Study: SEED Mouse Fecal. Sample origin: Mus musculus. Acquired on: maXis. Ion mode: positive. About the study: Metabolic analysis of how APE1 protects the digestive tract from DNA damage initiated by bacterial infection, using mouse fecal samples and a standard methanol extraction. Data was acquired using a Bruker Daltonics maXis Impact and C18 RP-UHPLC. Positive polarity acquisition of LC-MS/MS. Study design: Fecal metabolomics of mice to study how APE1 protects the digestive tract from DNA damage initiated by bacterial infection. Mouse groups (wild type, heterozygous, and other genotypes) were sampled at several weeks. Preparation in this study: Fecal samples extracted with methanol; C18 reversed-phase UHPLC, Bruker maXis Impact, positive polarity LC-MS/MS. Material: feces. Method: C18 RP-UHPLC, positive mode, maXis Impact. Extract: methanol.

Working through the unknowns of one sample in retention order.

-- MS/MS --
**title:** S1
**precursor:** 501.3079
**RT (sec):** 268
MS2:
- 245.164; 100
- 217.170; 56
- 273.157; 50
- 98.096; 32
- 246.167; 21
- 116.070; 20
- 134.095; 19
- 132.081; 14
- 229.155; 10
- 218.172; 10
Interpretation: Tentative composition C21H41N8O6+. This spectrum alone may not be enough to confirm it. (p = 0.60)

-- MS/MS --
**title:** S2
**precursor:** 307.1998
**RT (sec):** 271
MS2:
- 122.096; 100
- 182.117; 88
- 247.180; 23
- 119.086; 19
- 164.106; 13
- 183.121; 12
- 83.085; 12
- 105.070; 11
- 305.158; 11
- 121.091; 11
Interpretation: Assigned ions: 182.117 C10H16NO2+, 122.096 C8H12N+. Tentative composition C17H27N2O3+. (p = 0.51)

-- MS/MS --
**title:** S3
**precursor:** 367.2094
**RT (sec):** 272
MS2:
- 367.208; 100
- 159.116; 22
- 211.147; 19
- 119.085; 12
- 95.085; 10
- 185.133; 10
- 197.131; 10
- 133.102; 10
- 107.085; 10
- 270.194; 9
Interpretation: Fragment formulas: 185.133 C14H17+, 159.116 C12H15+, 119.085 C9H11+, 95.085 C7H11+. Likely formula C20H30O6 ([M+H]+, ion C20H31O6+). (p = 0.78)

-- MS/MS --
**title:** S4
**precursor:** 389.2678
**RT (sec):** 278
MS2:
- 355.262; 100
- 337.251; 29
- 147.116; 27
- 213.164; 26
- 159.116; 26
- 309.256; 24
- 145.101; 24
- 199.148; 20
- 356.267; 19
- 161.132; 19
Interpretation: Fragment formulas: 213.164 C16H21+, 147.116 C11H15+. Composition C24H37O4+; not identified further. Likely class: Steroids and steroid derivatives. (p = 0.96).
Structure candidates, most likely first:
- 3,12-Diketocholanic acid, CC(CCC(=O)O)C1CCC2C3CCC4CC(=O)CCC4(C)C3CC(=O)C12C as [M+H]+: 0.06
- 3-alpha-7-beta-12-keto, CC(CCC(=O)O)C1CCC2C3C(O)CC4CC(O)CCC4(C)C3CC(=O)C12C as [M+H-H2O]+: 0.05
- other: 0.89

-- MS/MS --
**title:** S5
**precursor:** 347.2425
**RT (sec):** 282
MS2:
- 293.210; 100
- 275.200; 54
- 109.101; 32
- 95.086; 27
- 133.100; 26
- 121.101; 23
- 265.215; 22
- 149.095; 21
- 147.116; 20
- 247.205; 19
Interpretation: Assigned ions: 293.210 C18H29O3+, 275.200 C18H27O2+, 109.101 C8H13+. Likely formula C18H34O6 ([M+H]+, ion C18H35O6+). Likely class: Fatty Acyls. (p = 0.98).
Structure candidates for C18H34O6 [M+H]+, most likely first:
- Phloionic acid, O=C(O)CCCCCCCC(O)C(O)CCCCCCCC(=O)O: 0.30
- other: 0.70

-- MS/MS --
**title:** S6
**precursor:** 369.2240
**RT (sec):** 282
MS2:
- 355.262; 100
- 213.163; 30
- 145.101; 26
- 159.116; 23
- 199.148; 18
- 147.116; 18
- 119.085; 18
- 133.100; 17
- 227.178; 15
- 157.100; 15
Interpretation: Tentative composition C20H33O6+. Another ion of the same compound would help confirm this. (p = 0.75)

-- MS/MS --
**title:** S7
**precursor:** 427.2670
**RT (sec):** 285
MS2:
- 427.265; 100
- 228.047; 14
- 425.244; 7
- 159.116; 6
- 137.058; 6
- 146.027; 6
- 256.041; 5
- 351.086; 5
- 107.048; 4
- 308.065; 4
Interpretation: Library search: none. Formula: undetermined. Low-mass fragments fit 159.116 C12H15+.

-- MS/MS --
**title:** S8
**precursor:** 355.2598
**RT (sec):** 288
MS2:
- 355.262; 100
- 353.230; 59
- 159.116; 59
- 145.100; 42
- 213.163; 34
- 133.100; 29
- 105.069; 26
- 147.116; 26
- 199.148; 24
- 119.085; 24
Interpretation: Likely formula C24H38O4 ([M+H-2H2O]+, ion C24H35O2+). Likely class: Steroids and steroid derivatives. A better scan would help confirm this. (p = 0.76).
Structure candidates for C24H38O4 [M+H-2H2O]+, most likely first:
- 3alpha,12beta-Dihydroxy-5beta-chol-9(11)-en-24-oic Acid, CC(CCC(=O)O)C1CCC2C3CCC4CC(O)CCC4(C)C3=CC(O)C12C: 0.16
- CC(CCC(=O)O)C1CCC2C3C(O)CC4CCC=CC4(C)C3CC(O)C12C: 0.10
- other: 0.74

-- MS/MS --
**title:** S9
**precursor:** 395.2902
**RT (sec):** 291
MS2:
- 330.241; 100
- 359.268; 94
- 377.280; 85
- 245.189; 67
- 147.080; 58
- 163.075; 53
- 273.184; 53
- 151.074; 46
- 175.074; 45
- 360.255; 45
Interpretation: Likely formula C22H38N2O4 ([M+H]+, ion C22H39N2O4+). A better scan would help confirm this. (p = 0.75)

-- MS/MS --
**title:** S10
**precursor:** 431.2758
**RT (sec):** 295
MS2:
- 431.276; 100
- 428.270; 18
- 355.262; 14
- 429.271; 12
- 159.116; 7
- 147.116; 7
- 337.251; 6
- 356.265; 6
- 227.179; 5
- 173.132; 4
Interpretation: Fragments: 227.179 C17H23+, 173.132 C13H17+, 159.116 C12H15+, 147.116 C11H15+. Tentative composition C24H40NaO5+. (p = 0.80)

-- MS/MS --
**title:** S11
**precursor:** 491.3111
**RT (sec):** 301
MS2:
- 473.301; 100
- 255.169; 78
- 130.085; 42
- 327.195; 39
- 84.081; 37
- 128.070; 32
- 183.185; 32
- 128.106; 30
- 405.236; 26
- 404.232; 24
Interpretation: Tentative composition C27H43N2O6+. A better scan would help confirm this. (p = 0.75)

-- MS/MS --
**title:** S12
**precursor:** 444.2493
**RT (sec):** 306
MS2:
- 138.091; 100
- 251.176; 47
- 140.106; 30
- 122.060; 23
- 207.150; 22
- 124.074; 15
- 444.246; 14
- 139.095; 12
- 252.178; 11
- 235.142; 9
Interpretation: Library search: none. Ranked ion formulas (unconfirmed): C22H39NO6P+ 0.49; C24H34N3O5+ 0.18.

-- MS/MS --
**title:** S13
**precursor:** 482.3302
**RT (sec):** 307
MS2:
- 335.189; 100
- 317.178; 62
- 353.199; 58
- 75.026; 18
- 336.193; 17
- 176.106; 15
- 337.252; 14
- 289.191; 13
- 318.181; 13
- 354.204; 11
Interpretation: Likely formula C27H47NO4S ([M+H]+, ion C27H48NO4S+). Likely class: Steroids and steroid derivatives. (p = 0.84).
Structure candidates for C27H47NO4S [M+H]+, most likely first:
- CSCCNC(=O)CCC(C)C1CCC2C3C(O)C(O)C4CC(O)CCC4(C)C3CCC12C: 0.47
- CSCCNC(=O)CCC(C)C1CCC2C3C(O)CC4CC(O)CCC4(C)C3CC(O)C12C: 0.20
- other: 0.33

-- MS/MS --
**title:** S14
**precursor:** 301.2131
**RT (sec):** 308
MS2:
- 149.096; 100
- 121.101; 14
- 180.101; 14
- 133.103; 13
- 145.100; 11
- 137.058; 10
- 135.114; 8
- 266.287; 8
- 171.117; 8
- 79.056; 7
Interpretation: Tentative composition C20H29O2+. A better scan would help confirm this. (p = 0.90)

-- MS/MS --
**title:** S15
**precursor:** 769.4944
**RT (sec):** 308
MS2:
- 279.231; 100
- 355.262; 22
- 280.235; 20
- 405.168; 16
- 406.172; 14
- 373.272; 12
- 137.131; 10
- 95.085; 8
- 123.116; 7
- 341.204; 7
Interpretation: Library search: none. Formula: undetermined. Low-mass fragments fit 95.085 C7H11+.

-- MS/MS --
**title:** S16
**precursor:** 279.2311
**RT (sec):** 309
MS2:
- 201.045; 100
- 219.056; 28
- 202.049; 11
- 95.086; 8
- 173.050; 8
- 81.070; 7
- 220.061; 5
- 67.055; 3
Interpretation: Composition C18H31O2+; not identified further. A better scan would help confirm this. Much of the strong signal is not assigned to this ion.

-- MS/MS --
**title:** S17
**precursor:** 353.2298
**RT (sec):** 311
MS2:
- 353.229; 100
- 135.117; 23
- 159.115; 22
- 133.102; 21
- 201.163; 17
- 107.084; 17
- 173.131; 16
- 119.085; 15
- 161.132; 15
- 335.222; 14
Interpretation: Likely formula C20H32O5 ([M+H]+, ion C20H33O5+). A better scan would help confirm this. (p = 0.76)

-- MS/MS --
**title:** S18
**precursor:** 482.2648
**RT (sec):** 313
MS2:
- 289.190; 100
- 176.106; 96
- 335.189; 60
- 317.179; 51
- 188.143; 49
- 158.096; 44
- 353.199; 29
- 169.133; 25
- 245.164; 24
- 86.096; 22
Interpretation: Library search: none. Formula: undetermined. Low-mass fragments fit 86.096 C5H12N+. Possible markers: 86.096 (leucine or isoleucine immonium).

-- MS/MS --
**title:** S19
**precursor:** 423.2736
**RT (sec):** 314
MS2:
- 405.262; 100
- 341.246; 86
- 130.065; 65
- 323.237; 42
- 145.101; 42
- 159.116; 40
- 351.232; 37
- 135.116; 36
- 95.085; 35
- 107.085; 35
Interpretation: Tentative composition C24H39O6+. (p = 0.54)

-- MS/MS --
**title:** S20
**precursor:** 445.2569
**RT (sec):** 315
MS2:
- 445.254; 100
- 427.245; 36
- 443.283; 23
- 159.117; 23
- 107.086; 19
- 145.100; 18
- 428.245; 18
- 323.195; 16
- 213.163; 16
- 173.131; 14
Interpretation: Likely formula C24H38O6 ([M+Na]+, ion C24H38NaO6+). Likely class: Steroids and steroid derivatives. A better scan would help confirm this. (p = 0.88)

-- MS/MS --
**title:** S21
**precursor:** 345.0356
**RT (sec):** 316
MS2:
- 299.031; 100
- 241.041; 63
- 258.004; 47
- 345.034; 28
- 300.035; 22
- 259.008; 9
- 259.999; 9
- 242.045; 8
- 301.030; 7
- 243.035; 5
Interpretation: Fragments: 299.031 C15H11N2OS2+, 258.004 C13H8NOS2+, 241.041 C13H9N2OS+. Likely formula C16H12N2O3S2 ([M+H]+, ion C16H13N2O3S2+). (p = 0.79).
Structure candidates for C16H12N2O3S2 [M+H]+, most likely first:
- COc1ccc2c(ccc3nc(C4=NC(C(=O)O)CS4)sc32)c1 (in silico): 0.09
- O=C(O)C1CSC(C2=NC3=CC(C=c4cc(O)ccc4=C3)S2)=N1: 0.03
- other: 0.88

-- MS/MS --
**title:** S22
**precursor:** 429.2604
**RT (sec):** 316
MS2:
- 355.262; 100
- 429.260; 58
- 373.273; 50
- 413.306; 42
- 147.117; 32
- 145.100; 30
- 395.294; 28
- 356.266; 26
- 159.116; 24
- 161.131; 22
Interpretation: Peaks explained: 159.116 C12H15+, 147.117 C11H15+, 145.100 C11H13+. [M+Na]+ of C24H38O5; a weak lead is 3-Dehydrocholic acid, CC(CCC(=O)O)C1CCC2C3C(O)CC4CC(=O)CCC4(C)C3CC(O)C12C or something close to it. (p = 0.62).
Structure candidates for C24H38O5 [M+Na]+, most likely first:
- 3-Dehydrocholic acid, CC(CCC(=O)O)C1CCC2C3C(O)CC4CC(=O)CCC4(C)C3CC(O)C12C: 0.45
- other: 0.55

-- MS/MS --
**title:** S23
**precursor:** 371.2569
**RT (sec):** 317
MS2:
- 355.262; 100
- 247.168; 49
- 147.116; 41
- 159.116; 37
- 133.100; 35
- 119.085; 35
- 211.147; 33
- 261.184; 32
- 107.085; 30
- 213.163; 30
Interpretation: Assigned ions: 247.168 C16H23O2+, 159.116 C12H15+, 147.116 C11H15+, 133.100 C10H13+. Composition C24H35O3+; not identified further. Likely class: Steroids and steroid derivatives. (p = 1.00)

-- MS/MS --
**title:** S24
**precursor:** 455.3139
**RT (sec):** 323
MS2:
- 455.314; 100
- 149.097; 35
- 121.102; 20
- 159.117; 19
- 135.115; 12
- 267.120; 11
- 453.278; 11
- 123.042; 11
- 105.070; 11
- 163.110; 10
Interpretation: Tentative composition C29H43O4+. (p = 0.61)

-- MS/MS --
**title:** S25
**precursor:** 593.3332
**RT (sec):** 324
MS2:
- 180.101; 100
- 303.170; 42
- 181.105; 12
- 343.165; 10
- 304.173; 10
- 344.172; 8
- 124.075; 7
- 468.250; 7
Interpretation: Fragment formulas: 344.172 C22H22N3O+, 303.170 C17H23N2O3+, 180.101 C10H14NO2+, 124.075 C7H10NO+. [M+H]+ of C33H44N4O6; best candidate, uncertain: Urobilinogen, CCC1=C(C)C(Cc2[nH]c(Cc3[nH]c(CC4NC(=O)C(C)=C4CC)c(C)c3CCC(=O)O)c(CCC(=O)O)c2C)NC1=O. Likely class: Tetrapyrroles and derivatives. (p = 0.65).
Structure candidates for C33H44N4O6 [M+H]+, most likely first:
- Urobilinogen, CCC1=C(C)C(Cc2[nH]c(Cc3[nH]c(CC4NC(=O)C(C)=C4CC)c(C)c3CCC(=O)O)c(CCC(=O)O)c2C)NC1=O: 0.65
- CCC1=C(C)C(Cc2[nH]c(Cc3[nH]c(CC4NC(=O)C(CC)=C4C)c(C)c3CCC(=O)O)c(CCC(=O)O)c2C)NC1=O: 0.06
- other: 0.29

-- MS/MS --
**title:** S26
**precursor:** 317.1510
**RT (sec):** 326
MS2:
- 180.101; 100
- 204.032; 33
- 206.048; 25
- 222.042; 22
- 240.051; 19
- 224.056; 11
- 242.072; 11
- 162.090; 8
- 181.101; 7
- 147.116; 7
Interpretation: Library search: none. Formula: undetermined. Low-mass fragments fit 147.116 C11H15+.

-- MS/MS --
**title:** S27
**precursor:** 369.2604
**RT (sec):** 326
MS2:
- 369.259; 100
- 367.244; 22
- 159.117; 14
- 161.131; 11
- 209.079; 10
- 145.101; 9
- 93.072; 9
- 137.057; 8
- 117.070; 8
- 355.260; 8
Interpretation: Fragment formulas: 161.131 C12H17+, 159.117 C12H15+, 145.101 C11H13+, 117.070 C9H9+. Tentative composition C21H37O5+. (p = 0.58)

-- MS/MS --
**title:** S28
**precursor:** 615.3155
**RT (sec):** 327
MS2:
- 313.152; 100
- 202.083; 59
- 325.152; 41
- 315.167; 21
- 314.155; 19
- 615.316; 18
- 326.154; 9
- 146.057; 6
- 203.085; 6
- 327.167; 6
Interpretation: [M+Na]+ of C33H44N4O6; best candidate, uncertain: Urobilinogen, CCC1=C(C)C(Cc2[nH]c(Cc3[nH]c(CC4NC(=O)C(C)=C4CC)c(C)c3CCC(=O)O)c(CCC(=O)O)c2C)NC1=O. Likely class: Tetrapyrroles and derivatives. (p = 0.57).
Structure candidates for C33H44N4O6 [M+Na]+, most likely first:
- Urobilinogen, CCC1=C(C)C(Cc2[nH]c(Cc3[nH]c(CC4NC(=O)C(C)=C4CC)c(C)c3CCC(=O)O)c(CCC(=O)O)c2C)NC1=O: 0.57
- CCC1=C(C)C(Cc2[nH]c(Cc3[nH]c(CC4NC(=O)C(CC)=C4C)c(C)c3CCC(=O)O)c(CCC(=O)O)c2C)NC1=O: 0.16
- other: 0.27

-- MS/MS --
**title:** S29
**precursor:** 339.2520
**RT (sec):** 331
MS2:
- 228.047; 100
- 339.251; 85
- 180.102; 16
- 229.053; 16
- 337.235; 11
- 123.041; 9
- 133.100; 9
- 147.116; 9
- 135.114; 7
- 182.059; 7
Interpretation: Composition C20H35O4+; not identified further. A better scan would help confirm this. Much of the strong signal is not assigned to this ion.

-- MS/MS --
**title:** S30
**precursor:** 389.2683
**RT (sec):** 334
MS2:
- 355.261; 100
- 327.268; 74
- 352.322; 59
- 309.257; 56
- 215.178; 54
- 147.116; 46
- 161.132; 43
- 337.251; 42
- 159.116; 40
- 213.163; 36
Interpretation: Fragment formulas: 327.268 C23H35O+, 309.257 C23H33+. Composition C24H37O4+; not identified further. Likely class: Steroids and steroid derivatives. (p = 0.96).
Structure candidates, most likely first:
- 3,12-Diketocholanic acid, CC(CCC(=O)O)C1CCC2C3CCC4CC(=O)CCC4(C)C3CC(=O)C12C as [M+H]+: 0.06
- 3-alpha-7-beta-12-keto, CC(CCC(=O)O)C1CCC2C3C(O)CC4CC(O)CCC4(C)C3CC(=O)C12C as [M+H-H2O]+: 0.05
- other: 0.89
